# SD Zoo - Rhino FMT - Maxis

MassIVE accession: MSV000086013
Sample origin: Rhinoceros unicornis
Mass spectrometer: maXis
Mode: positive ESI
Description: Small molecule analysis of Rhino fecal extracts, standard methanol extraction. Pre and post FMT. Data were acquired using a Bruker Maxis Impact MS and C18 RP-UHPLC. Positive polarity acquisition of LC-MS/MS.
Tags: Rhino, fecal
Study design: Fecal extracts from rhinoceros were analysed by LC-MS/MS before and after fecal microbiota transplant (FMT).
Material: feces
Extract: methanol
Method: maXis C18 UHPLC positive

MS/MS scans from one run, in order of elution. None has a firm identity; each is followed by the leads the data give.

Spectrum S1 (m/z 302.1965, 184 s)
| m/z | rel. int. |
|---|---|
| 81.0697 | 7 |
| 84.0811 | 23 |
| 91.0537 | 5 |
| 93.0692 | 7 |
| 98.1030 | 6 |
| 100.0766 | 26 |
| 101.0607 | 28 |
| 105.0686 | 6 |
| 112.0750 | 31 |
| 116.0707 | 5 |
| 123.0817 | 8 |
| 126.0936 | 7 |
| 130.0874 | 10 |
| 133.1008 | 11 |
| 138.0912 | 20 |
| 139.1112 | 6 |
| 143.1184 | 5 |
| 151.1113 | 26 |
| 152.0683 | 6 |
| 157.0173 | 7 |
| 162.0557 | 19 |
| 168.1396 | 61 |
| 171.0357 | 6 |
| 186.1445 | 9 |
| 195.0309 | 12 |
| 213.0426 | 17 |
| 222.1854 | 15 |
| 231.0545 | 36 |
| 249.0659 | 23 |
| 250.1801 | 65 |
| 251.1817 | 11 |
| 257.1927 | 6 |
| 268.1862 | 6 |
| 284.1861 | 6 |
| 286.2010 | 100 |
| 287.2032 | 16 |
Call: Ion formula C15H28NO5+; adduct and structure open. This scan alone may not settle the call.

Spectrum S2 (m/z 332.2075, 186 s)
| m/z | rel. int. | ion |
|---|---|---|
| 100.0757 | 8 | C5H10NO+ |
| 101.0593 | 8 | C5H9O2+ |
| 109.1009 | 5 | C8H13+ |
| 112.0763 | 7 | C6H10NO+ |
| 133.0998 | 5 |  |
| 137.0964 | 23 | C9H13O+ |
| 154.1230 | 8 | C9H16NO+ |
| 172.1337 | 5 | C9H18NO2+ |
| 236.1647 | 18 | C14H22NO2+ |
| 237.1665 | 4 |  |
| 272.1855 | 100 | C14H26NO4+ |
| 273.1881 | 15 |  |
| 332.2072 | 26 |  |
Call: Likely formula C16H29NO6 ([M+H]+, ion C16H30NO6+).

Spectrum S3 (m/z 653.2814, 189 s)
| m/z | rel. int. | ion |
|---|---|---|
| 122.0601 | 6 | C7H8NO+ |
| 124.0754 | 10 | C7H10NO+ |
| 136.0748 | 5 |  |
| 140.0707 | 43 | C7H10NO2+ |
| 141.0735 | 4 |  |
| 142.0862 | 50 | C7H12NO2+ |
| 143.0904 | 4 |  |
| 148.0754 | 42 | C9H10NO+ |
| 154.0866 | 8 | C8H12NO2+ |
| 164.0708 | 45 | C9H10NO2+ |
| 165.0716 | 4 |  |
| 174.0563 | 5 |  |
| 182.0808 | 63 | C9H12NO3+ |
| 183.0859 | 9 |  |
| 190.0512 | 4 |  |
| 287.1389 | 100 | C16H19N2O3+ |
| 288.1407 | 21 |  |
| 303.1351 | 4 | C16H19N2O4+ |
| 305.1494 | 7 | C16H21N2O4+ |
| 313.1194 | 8 | C17H17N2O4+ |
| 321.1443 | 18 | C16H21N2O5+ |
| 323.1593 | 13 | C16H23N2O5+ |
| 329.1515 | 13 | C18H21N2O4+ |
| 456.2115 | 7 |  |
| 468.2114 | 6 |  |
| 591.2827 | 7 | C32H39N4O7+ |
| 609.2903 | 10 | C32H41N4O8+ |
| 610.2972 | 4 |  |
Call: Tentative composition C33H41N4O10+.

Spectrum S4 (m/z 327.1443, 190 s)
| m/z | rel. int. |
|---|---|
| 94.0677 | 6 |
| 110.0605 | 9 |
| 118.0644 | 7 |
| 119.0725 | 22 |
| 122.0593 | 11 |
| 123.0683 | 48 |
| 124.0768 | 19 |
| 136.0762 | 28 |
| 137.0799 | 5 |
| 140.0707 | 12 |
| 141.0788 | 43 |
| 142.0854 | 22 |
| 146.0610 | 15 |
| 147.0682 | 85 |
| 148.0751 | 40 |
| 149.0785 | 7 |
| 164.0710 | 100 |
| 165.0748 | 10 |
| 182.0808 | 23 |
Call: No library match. No formula scored well. By mass alone: 140.0707 C7H10NO2+, 136.0762 C8H10NO+, 110.0605 C6H8NO+. Often a marker: 136.0762 (tyrosine immonium); isomers are possible.

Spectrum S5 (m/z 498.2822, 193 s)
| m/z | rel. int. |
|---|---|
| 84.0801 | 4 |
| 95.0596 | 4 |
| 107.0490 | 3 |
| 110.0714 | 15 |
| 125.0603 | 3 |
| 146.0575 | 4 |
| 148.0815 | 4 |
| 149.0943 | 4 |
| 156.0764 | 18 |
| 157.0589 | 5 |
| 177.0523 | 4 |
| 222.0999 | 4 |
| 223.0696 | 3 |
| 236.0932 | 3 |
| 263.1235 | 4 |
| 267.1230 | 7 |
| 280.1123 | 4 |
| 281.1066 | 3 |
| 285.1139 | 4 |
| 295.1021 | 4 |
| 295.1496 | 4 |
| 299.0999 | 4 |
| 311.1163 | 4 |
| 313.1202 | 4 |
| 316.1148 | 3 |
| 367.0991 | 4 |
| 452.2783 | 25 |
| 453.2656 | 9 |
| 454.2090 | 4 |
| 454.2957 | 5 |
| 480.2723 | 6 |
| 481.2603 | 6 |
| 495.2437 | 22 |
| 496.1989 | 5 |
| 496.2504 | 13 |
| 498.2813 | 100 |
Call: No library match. No formula scored well. Losses from the precursor: H2O to 480.2723, CH2O2 to 452.2783. By mass alone: 156.0764 C6H10N3O2+, 125.0603 C7H9O2+, 110.0714 C5H8N3+. Often a marker: 110.0714 (histidine immonium); isomers are possible.

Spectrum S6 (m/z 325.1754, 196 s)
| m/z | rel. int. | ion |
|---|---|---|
| 124.0764 | 5 | C7H10NO+ |
| 126.0928 | 4 |  |
| 136.0762 | 42 | C8H10NO+ |
| 137.0782 | 6 |  |
| 150.0554 | 5 | C8H8NO2+ |
| 164.0707 | 100 | C9H10NO2+ |
| 165.0747 | 6 |  |
| 166.0490 | 7 |  |
| 178.1231 | 7 | C11H16NO+ |
| 182.0821 | 8 | C9H12NO3+ |
| 222.1138 | 8 | C12H16NO3+ |
| 250.1076 | 16 | C13H16NO4+ |
| 264.1230 | 5 | C14H18NO4+ |
| 274.1066 | 6 |  |
| 292.1189 | 10 |  |
Call: Tentative composition C16H25N2O5+. This scan alone may not settle the call.

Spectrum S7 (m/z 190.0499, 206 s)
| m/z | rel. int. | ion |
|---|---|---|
| 89.0389 | 13 | C7H5+ |
| 105.0722 | 5 |  |
| 116.0493 | 75 | C8H6N+ |
| 144.0450 | 100 | C9H6NO+ |
| 162.0550 | 75 | C9H8NO2+ |
| 163.0607 | 5 |  |
| 175.0733 | 5 |  |
| 190.0510 | 8 | C10H8NO3+ (precursor) |
Call: [M+H]+ of C10H7NO3; a weak lead is Kynurenic acid, O=C(O)c1cc(=O)c2ccccc2[nH]1 or something close to it. Class: Quinolines and derivatives.
Structure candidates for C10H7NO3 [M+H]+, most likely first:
Kynurenic acid, O=C(O)c1cc(=O)c2ccccc2[nH]1 38%
8-hydroxy-2-quinolinecarboxylic acid, O=C(O)c1ccc2cccc(O)c2n1 5%
none of these 57%

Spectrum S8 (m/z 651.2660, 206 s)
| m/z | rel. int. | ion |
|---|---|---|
| 140.0692 | 8 |  |
| 261.1261 | 7 |  |
| 303.1335 | 51 | C16H19N2O4+ |
| 304.1382 | 13 |  |
| 305.1446 | 5 | C11H21N4O6+ |
| 319.1299 | 6 | C16H19N2O5+ |
| 321.1448 | 100 | C16H21N2O5+ |
| 322.1473 | 23 |  |
Call: Tentative composition C33H39N4O10+.

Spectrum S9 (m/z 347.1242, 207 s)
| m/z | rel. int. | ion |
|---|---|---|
| 84.0813 | 7 | C5H10N+ |
| 97.0650 | 8 | C6H9O+ |
| 101.0599 | 7 | C5H9O2+ |
| 107.0489 | 6 | C7H7O+ |
| 201.1004 | 9 |  |
| 213.0656 | 14 | C12H9N2O2+ |
| 213.0986 | 10 |  |
| 226.0848 | 7 |  |
| 227.0831 | 12 |  |
| 229.0981 | 7 | C13H13N2O2+ |
| 231.0810 | 16 |  |
| 237.0958 | 8 |  |
| 238.0915 | 8 |  |
| 239.0757 | 9 |  |
| 241.0973 | 17 | C14H13N2O2+ |
| 243.1141 | 7 | C14H15N2O2+ |
| 247.0757 | 12 |  |
| 255.0771 | 30 | C14H11N2O3+ |
| 255.1139 | 17 | C15H15N2O2+ |
| 256.0815 | 10 |  |
| 265.0954 | 8 |  |
| 267.0783 | 9 |  |
| 269.0922 | 20 | C15H13N2O3+ |
| 270.0931 | 6 |  |
| 273.0855 | 12 |  |
| 274.0972 | 7 |  |
| 283.1084 | 48 | C16H15N2O3+ |
| 284.1069 | 14 |  |
| 287.1075 | 10 |  |
| 293.0922 | 16 | C17H13N2O3+ |
| 301.1168 | 15 |  |
| 311.1035 | 100 | C17H15N2O4+ |
| 312.1069 | 17 |  |
| 329.1141 | 98 | C17H17N2O5+ |
| 330.1161 | 23 |  |
| 347.1235 | 27 | C17H19N2O6+ (precursor) |
Call: Likely formula C17H18N2O6 ([M+H]+, ion C17H19N2O6+).
Structure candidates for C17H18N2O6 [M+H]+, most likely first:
O=Cc1cc(CCC(=O)O)c(Cc2[nH]c(C=O)cc2CCC(=O)O)[nH]1 20%
none of these 80%

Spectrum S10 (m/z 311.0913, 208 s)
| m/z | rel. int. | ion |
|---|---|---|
| 107.0491 | 10 | C7H7O+ |
| 121.0282 | 6 | C7H5O2+ |
| 123.0443 | 4 |  |
| 145.0645 | 8 | C10H9O+ |
| 219.0825 | 10 |  |
| 221.0946 | 6 |  |
| 237.0914 | 12 | C16H13O2+ |
| 247.0761 | 100 | C17H11O2+ |
| 248.0795 | 18 |  |
| 249.0929 | 5 |  |
| 265.0877 | 18 |  |
| 266.0879 | 5 |  |
| 275.0702 | 6 | C18H11O3+ |
| 293.0832 | 9 |  |
Call: Likely formula C18H14O5 ([M+H]+, ion C18H15O5+).

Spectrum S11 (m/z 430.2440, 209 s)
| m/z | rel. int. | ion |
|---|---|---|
| 84.0805 | 5 | C5H10N+ tetrahydropyridinium (piperidine type) |
| 99.0450 | 6 | C5H7O2+ |
| 102.0923 | 7 | C5H12NO+ |
| 115.0394 | 23 | C5H7O3+ |
| 123.1170 | 17 | C9H15+ |
| 159.0658 | 35 | C7H11O4+ |
| 160.0694 | 6 |  |
| 216.1231 | 100 | C10H18NO4+ |
| 217.1261 | 18 |  |
| 242.1405 | 7 |  |
| 430.2487 | 9 | C21H36NO8+ (precursor) |
Call: [M+H]+ of C21H35NO8, probably COC(=O)CCC(=O)OCCN1C(C)(C)CC(OC(=O)CCC(=O)OC)CC1(C)C. Class: Carboxylic acids and derivatives.
Structure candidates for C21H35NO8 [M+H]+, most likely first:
COC(=O)CCC(=O)OCCN1C(C)(C)CC(OC(=O)CCC(=O)OC)CC1(C)C 78%
none of these 22%

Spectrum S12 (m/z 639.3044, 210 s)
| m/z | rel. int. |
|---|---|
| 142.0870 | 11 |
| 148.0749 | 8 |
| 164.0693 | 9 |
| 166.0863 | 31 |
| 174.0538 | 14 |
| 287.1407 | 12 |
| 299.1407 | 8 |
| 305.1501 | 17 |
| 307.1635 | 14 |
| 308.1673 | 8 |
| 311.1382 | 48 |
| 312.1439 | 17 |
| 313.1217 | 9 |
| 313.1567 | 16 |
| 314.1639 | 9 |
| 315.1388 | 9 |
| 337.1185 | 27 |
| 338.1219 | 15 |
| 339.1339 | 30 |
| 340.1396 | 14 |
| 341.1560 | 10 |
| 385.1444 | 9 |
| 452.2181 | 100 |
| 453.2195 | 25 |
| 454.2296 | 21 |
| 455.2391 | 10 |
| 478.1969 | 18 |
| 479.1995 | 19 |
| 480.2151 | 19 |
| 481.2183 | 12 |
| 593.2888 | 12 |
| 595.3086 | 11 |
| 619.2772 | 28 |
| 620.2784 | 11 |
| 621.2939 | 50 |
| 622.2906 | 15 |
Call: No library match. Ranked ion formulas (unconfirmed): C36H44N2NaO7+, score 0.53. The first would be C36H44N2O7 as [M+Na]+. Assuming C36H44N2NaO7+: assigned ions: 621.2939 C36H42N2NaO6+, 480.2151 C29H31NNaO4+, 385.1444 C25H21O4+, 341.1560 C15H26NaO7+, 339.1339 C19H19N2O4+, 338.1219 C14H21NNaO7+, 337.1185 C19H17N2O4+, 315.1388 C22H19O2+, 313.1567 C21H22NaO+, 307.1635 C14H24N2NaO4+, 305.1501 C16H21N2O4+, 287.1407 C19H20NaO+, 166.0863 C9H12NO2+, 164.0693 C7H11NNaO2+, 142.0870 C7H12NO2+. Losses from the precursor: H2O to 621.2939.

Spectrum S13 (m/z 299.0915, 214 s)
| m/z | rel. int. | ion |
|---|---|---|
| 105.0700 | 15 | C8H9+ |
| 107.0487 | 16 | C7H7O+ |
| 107.0866 | 10 |  |
| 123.0426 | 17 |  |
| 131.0482 | 10 |  |
| 135.0790 | 10 |  |
| 137.0962 | 9 |  |
| 145.0666 | 30 |  |
| 159.0452 | 10 | C10H7O2+ |
| 161.0595 | 9 | C10H9O2+ |
| 169.0632 | 10 |  |
| 169.1034 | 10 |  |
| 179.0839 | 30 |  |
| 182.0710 | 15 |  |
| 183.0781 | 18 |  |
| 184.0846 | 10 |  |
| 197.0649 | 17 |  |
| 197.0946 | 30 |  |
| 207.0804 | 33 | C15H11O+ |
| 208.0828 | 12 |  |
| 209.0515 | 10 |  |
| 210.0650 | 25 |  |
| 211.0753 | 38 | C14H11O2+ |
| 212.0809 | 10 |  |
| 225.0918 | 100 | C15H13O2+ |
| 226.0977 | 19 |  |
| 227.0581 | 13 |  |
| 235.0759 | 13 | C16H11O2+ |
| 245.0710 | 15 |  |
| 247.0768 | 9 |  |
| 253.0862 | 96 | C16H13O3+ |
| 254.0898 | 10 |  |
| 257.0803 | 93 | C15H13O4+ |
| 258.0789 | 10 |  |
| 263.0785 | 12 |  |
| 271.0942 | 9 |  |
Call: Ion formula C17H15O5+; adduct and structure open. This scan alone may not settle the call.
Structure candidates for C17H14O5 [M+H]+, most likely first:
Eutypoid D, O=C1OCC(Cc2ccc(O)cc2)=C1c1cc(O)cc(O)c1 17%
O=C1C=C(c2ccc(O)cc2O)C(Cc2ccc(O)cc2)O1 7%
O=C1OC(Cc2ccc(O)cc2)C(c2ccc(O)cc2)=C1O 4%
O=C1OCC(Cc2cc(O)cc(O)c2)=C1c1ccc(O)cc1 4%
Ornatipolide, O=C1Cc2ccc(cc2)Oc2cc(ccc2O)CCOC1=O 3%
none of these 65%

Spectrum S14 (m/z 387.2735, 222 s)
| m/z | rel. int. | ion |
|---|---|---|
| 178.1201 | 24 | C9H17NNaO+ |
| 205.1311 | 100 | C10H18N2NaO+ |
| 206.1339 | 11 |  |
Call: Tentative composition C20H36N4NaO2+. This scan alone may not settle the call.

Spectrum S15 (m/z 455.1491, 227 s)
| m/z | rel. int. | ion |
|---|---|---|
| 107.0495 | 100 | C7H7O+ |
| 108.0537 | 8 |  |
| 197.0584 | 5 |  |
| 199.0753 | 14 | C13H11O2+ |
| 215.0691 | 12 |  |
| 223.0767 | 7 |  |
| 225.0550 | 6 | C14H9O3+ |
| 239.0693 | 36 |  |
| 240.0748 | 6 |  |
| 251.0704 | 35 | C16H11O3+ |
| 252.0771 | 16 |  |
| 254.0574 | 5 |  |
| 255.0672 | 15 |  |
| 267.0656 | 97 | C16H11O4+ |
| 268.0700 | 15 |  |
| 291.1010 | 9 | C19H15O3+ |
| 315.1051 | 4 |  |
| 332.1036 | 4 |  |
| 343.0963 | 11 | C22H15O4+ |
| 344.1030 | 5 |  |
| 349.1064 | 24 | C21H17O5+ |
| 350.1134 | 8 |  |
| 361.1061 | 94 | C22H17O5+ |
| 362.1098 | 30 |  |
Call: Likely formula C28H22O6 ([M+H]+, ion C28H23O6+).
Structure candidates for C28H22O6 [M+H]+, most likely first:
Ampelopsin F, Oc1ccc(C2c3c(O)cc(O)cc3C3c4c(O)cc(O)cc4C2C3c2ccc(O)cc2)cc1 12%
Oc1ccc(CC2=C(c3cc(O)cc(O)c3)C(c3ccc(O)cc3)c3c(O)cc(O)cc32)cc1 7%
Pallidol, Oc1ccc(C2c3c(O)cc(O)cc3C3C(c4ccc(O)cc4)c4c(O)cc(O)cc4C23)cc1 4%
Ampelopsin D, Oc1ccc(C=C2c3cc(O)cc(O)c3C(c3cc(O)cc(O)c3)C2c2ccc(O)cc2)cc1 3%
none of these 74%

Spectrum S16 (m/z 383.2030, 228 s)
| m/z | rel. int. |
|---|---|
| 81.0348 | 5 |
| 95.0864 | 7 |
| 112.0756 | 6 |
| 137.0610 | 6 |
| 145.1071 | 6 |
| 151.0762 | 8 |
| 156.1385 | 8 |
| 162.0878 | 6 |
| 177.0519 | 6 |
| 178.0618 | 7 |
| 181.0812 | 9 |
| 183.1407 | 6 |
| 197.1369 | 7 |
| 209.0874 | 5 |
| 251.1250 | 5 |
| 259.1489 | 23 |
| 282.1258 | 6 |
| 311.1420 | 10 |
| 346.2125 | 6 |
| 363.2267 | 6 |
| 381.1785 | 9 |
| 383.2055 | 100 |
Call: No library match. No formula scored well. By mass alone: 156.1385 C9H18NO+, 151.0762 C9H11O2+, 95.0864 C7H11+.
